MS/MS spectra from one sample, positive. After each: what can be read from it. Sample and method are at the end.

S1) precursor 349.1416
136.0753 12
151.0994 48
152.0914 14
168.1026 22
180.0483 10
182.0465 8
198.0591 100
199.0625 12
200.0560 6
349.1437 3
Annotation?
Tentative composition C20H22NaO4+. Another ion of the same compound would help confirm this. Much of the strong signal is not assigned to this ion. Retention 166 s.

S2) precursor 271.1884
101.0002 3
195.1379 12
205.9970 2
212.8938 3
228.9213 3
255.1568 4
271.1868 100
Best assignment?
Formula candidates: C15H27O4+, score 0.18. Retention 220 s.

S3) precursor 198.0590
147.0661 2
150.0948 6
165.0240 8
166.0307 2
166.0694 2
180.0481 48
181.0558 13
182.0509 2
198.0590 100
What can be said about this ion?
C9H12NO2S+; most likely C9H11NO2S as [M+H]+. No structure assigned. (p = 0.83). Retention 166 s.
Peak formulas, by exact mass: 166.0307 C8H8NOS+ loss of CH4O; 180.0481 C9H10NOS+ loss of H2O; 198.0590 precursor

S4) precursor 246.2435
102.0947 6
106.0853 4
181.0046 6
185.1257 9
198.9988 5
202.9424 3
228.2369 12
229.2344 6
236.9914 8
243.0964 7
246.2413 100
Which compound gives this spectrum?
Tentative composition C14H32NO2+. Retention 199 s.

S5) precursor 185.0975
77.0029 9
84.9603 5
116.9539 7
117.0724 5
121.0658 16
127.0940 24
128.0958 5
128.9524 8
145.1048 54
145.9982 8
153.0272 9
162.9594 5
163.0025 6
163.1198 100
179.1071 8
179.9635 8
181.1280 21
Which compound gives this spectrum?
Tentative composition C13H13O+. Possibly formed in the source. Much of the strong signal is not assigned to this ion. Retention 194 s.

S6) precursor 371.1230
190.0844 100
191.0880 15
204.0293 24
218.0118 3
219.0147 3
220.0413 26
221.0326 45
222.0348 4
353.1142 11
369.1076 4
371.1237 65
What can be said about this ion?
Formula candidates: C14H24N2NaO6S+, score 0.11. Retention 167 s.

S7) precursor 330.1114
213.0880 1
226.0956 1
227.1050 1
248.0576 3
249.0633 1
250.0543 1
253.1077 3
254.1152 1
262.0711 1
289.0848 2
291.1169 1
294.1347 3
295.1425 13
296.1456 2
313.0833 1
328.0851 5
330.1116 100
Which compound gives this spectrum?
C16H17ClN5O+; most likely C16H16ClN5O as [M+H]+. No structure assigned. (p = 0.75). Retention 182 s.
Peak formulas, by exact mass: 226.0956 C13H12N3O+; 248.0576 C12H11ClN3O+ loss of C4H6N2; 253.1077 C14H13N4O+ loss of C2H4ClN; 262.0711 C13H13ClN3O+ loss of C3H4N2; 289.0848 C14H14ClN4O+ loss of C2H3N; 294.1347 C16H16N5O+ loss of HCl; 313.0833 C16H14ClN4O+ loss of NH3; 330.1116 precursor

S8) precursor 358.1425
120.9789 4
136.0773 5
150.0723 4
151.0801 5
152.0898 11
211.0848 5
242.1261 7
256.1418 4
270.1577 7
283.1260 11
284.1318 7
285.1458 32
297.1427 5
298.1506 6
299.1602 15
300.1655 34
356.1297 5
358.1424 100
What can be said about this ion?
Formula candidates: C15H24N3O5S+, score 0.10. Retention 174 s.

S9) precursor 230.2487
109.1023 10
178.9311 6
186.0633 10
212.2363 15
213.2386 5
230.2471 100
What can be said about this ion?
Tentative composition C14H32NO+. (p = 0.90). Retention 223 s.
Peak formulas, by exact mass: 109.1023 C8H13+; 212.2363 C14H30N+ loss of H2O; 230.2471 precursor
Ranked candidates for C14H31NO [M+H]+: 12-(dimethylamino)dodecan-2-ol, CC(O)CCCCCCCCCCN(C)C 0.12; 12-(dimethylamino)dodecan-6-ol, CCCCCC(O)CCCCCCN(C)C 0.04; not listed 0.84

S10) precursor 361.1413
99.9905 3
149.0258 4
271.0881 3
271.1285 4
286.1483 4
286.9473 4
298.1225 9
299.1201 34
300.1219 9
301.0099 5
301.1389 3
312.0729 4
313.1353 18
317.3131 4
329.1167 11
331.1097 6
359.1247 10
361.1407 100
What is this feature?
Formula candidates: C18H22ClN4O2+, score 0.15. Neutral losses: CH4S to 313.1353. Retention 180 s.

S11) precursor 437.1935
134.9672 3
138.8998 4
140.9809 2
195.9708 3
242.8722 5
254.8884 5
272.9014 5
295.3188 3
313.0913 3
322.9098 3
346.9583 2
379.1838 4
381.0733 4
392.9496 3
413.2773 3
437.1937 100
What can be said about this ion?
Tentative composition C24H30NaO6+. Another ion of the same compound would help confirm this. Retention 243 s.

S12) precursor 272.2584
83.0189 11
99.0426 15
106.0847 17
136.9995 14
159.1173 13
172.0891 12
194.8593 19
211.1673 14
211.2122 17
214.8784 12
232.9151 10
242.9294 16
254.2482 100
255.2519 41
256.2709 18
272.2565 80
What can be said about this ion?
Tentative composition C16H34NO2+. (p = 0.82). Retention 226 s.
Peak formulas, by exact mass: 99.0426 C5H7O2+; 106.0847 C4H12NO2+; 254.2482 C16H32NO+ loss of H2O; 272.2565 precursor

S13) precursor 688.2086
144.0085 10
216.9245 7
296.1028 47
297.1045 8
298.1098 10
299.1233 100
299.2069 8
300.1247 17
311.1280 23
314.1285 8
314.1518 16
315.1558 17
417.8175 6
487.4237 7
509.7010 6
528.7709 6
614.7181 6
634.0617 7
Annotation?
Formula candidates: C29H38NO18+, score 0.39. Retention 233 s.

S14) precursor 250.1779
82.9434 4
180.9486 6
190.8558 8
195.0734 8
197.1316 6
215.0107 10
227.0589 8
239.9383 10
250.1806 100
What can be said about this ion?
Tentative composition C15H24NO2+. This scan alone may not settle the call. Retention 214 s.

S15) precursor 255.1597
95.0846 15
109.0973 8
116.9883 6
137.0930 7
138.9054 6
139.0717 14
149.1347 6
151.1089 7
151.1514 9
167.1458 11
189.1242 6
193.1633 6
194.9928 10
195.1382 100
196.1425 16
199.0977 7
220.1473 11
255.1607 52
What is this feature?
C14H23O4+; most likely C14H22O4 as [M+H]+. No structure assigned. This scan alone may not settle the call. (p = 0.85). Retention 220 s.
Peak formulas, by exact mass: 95.0846 C7H11+; 195.1382 C12H19O2+ loss of C2H4O2; 199.0977 C10H15O4+ loss of C4H8; 255.1607 precursor

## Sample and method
Sample origin: Homo sapiens
Mass spectrometer: maXis
Run type: standard
Data set: DrugMetabolism
